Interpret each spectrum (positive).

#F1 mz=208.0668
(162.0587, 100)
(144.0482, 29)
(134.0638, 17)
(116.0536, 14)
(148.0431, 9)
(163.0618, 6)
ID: Tentative composition C7H14NO4S+. This ion alone may not settle the call. Observed at 173 s.
Assigned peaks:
m/z 116.0536 C5H10NS+ (loss of C2H4O4)
m/z 134.0638 C5H12NOS+ (loss of C2H2O3)
m/z 144.0482 C6H10NOS+ (loss of CH2O2 + H2O)
m/z 148.0431 C5H10NO2S+ (loss of C2H4O2)
m/z 162.0587 C6H12NO2S+ (loss of CH2O2)

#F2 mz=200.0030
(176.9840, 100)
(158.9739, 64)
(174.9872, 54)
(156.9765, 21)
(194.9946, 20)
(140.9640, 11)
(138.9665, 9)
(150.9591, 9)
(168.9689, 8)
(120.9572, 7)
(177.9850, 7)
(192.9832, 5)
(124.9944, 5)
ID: Reads as inorganic or metal-containing ion. Observed at 128 s.

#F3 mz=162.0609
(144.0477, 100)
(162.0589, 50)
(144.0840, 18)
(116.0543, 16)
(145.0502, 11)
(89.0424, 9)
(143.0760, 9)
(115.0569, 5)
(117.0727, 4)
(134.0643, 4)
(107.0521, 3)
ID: C6H12NO2S+; most likely C6H11NO2S as [M+H]+. No structure assigned. Observed at 162 s.
Assigned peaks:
m/z 89.0424 C4H9S+ (loss of C2H3NO2)
m/z 116.0543 C5H10NS+ (loss of CH2O2)
m/z 134.0643 C5H12NOS+ (loss of CO)
m/z 144.0477 C6H10NOS+ (loss of H2O)
m/z 162.0589 C6H12NO2S+ precursor

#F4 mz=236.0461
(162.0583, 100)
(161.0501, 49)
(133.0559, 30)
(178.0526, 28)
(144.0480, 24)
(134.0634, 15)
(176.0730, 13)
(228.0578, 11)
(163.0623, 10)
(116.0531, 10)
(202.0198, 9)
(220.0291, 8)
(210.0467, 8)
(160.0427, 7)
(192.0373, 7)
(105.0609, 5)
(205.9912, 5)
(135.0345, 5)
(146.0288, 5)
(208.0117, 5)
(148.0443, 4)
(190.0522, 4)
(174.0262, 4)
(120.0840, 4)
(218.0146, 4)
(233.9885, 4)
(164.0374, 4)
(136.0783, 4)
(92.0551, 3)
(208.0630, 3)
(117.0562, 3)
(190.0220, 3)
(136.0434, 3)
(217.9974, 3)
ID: No confident match or formula. Observed at 170 s.

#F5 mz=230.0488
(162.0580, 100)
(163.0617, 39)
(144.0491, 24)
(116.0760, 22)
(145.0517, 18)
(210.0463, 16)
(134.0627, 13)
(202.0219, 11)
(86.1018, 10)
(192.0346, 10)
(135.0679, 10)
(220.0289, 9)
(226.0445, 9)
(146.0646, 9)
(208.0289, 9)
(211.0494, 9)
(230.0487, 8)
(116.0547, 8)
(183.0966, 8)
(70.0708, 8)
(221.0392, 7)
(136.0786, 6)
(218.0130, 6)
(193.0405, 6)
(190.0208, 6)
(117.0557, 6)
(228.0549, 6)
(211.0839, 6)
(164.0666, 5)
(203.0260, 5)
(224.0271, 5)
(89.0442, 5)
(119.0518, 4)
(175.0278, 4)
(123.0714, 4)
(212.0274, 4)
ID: C7H13NNaO4S+; most likely C7H13NO4S as [M+Na]+. No structure assigned. This ion alone may not settle the call. Observed at 170 s.
Assigned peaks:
m/z 116.0547 C5H10NS+
m/z 117.0557 C5H9O3+
m/z 119.0518 C5H11OS+
m/z 134.0627 C5H12NOS+ (loss of C2HNaO3)
m/z 144.0491 C6H10NOS+ (loss of CH3NaO3)
m/z 145.0517 C6H9O4+ (loss of CH4NNaS)
m/z 146.0646 C6H12NOS+ (loss of CHNaO3)
m/z 162.0580 C6H12NO2S+ (loss of CHNaO2)
m/z 192.0346 C6H10NO4S+ (loss of CH3Na)
m/z 230.0487 C7H13NNaO4S+ precursor

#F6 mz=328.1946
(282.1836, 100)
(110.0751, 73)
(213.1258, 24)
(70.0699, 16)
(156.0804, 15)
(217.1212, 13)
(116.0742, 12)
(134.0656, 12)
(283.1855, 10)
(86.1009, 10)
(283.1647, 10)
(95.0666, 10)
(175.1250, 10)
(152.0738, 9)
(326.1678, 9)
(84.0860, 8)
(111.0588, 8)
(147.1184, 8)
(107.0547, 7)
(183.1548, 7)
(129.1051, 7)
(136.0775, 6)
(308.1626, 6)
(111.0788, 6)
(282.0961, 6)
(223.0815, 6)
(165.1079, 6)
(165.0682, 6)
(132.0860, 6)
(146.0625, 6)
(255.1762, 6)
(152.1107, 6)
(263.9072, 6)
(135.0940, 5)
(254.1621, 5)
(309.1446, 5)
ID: Unassigned. Observed at 167 s.

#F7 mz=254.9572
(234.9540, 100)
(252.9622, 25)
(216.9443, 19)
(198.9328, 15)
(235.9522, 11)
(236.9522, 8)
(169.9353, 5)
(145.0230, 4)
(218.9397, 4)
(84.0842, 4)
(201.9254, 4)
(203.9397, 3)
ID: Reads as inorganic or metal-containing ion. Observed at 130 s.

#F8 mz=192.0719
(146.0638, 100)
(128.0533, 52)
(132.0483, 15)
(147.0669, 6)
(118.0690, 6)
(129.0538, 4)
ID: Tentative composition C4H10N5O4+. Possibly formed in the source. Observed at 190 s.

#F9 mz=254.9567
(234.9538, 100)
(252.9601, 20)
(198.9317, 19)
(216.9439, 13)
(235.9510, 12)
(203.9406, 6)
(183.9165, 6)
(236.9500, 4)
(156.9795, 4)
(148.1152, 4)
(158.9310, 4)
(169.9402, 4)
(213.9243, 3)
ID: Reads as inorganic or metal-containing ion. Observed at 133 s.

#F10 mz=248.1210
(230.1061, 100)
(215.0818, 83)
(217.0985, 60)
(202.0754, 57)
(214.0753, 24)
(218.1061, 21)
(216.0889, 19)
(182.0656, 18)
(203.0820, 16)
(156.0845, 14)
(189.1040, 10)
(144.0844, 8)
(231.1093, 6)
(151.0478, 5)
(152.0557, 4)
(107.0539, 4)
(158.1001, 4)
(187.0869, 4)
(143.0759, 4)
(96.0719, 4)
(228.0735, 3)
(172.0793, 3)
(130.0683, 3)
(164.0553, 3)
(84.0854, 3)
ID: Reads as metal adduct ion. Observed at 163 s.

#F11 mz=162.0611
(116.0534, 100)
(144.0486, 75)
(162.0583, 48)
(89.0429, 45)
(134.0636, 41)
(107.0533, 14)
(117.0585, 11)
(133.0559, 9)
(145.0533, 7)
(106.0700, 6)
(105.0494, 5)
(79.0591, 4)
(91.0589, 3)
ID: C6H12NO2S+; most likely C6H11NO2S as [M+H]+. No structure assigned. Observed at 170 s.
Assigned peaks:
m/z 89.0429 C4H9S+ (loss of C2H3NO2)
m/z 106.0700 C4H12NS+ (loss of C2O2)
m/z 107.0533 C4H11OS+ (loss of C2HNO)
m/z 116.0534 C5H10NS+ (loss of CH2O2)
m/z 134.0636 C5H12NOS+ (loss of CO)
m/z 144.0486 C6H10NOS+ (loss of H2O)
m/z 162.0583 C6H12NO2S+ precursor

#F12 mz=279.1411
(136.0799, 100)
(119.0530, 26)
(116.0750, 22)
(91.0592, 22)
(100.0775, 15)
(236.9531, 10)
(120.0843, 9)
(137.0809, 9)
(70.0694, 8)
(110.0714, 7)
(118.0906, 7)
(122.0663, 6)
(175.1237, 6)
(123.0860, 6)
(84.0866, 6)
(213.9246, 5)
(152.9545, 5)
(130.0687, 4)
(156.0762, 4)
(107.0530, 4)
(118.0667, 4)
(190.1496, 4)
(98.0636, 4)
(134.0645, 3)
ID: Tentative composition C19H19O2+. This spectrum alone may not be enough to confirm it. Some main peaks are unassigned, so the spectrum may be mixed. Observed at 148 s.

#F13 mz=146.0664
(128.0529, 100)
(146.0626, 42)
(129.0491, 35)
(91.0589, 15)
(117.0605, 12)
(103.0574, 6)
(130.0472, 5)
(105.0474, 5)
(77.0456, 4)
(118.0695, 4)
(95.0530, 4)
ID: C6H12NOS+; most likely C6H11NOS as [M+H]+. No structure assigned. Observed at 189 s.
Assigned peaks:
m/z 91.0589 C4H11S+ (loss of C2HNO)
m/z 103.0574 C5H11S+ (loss of HNCO)
m/z 128.0529 C6H10NS+ (loss of H2O)
m/z 146.0626 C6H12NOS+ precursor

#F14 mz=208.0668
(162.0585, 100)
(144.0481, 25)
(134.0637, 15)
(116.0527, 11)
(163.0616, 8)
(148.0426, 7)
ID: Tentative composition C7H14NO4S+. This ion alone may not settle the call. Observed at 168 s.
Assigned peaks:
m/z 116.0527 C5H10NS+ (loss of C2H4O4)
m/z 134.0637 C5H12NOS+ (loss of C2H2O3)
m/z 144.0481 C6H10NOS+ (loss of CH2O2 + H2O)
m/z 148.0426 C5H10NO2S+ (loss of C2H4O2)
m/z 162.0585 C6H12NO2S+ (loss of CH2O2)

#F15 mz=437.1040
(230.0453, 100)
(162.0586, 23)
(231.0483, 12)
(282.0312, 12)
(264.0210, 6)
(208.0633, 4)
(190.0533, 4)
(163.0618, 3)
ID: Tentative formulas, best first: C19H21N2O8S+ 0.14. Observed at 173 s.

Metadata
Species: Mus musculus
Mass spectrometer: impact
Study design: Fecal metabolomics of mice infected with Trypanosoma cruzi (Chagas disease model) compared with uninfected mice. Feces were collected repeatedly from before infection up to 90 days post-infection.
Latitude and longitude as deposited: 32.84 N, 117.26 W
Health: Chagas disease (infected)
Time: day 90 post-infection
Infection phase: post
Extract: 50% methanol
Material: feces
Treatment: Trypanosoma cruzi infection (CL+Luc)
Method: LC-MS C18 positive ESI, maXis Impact
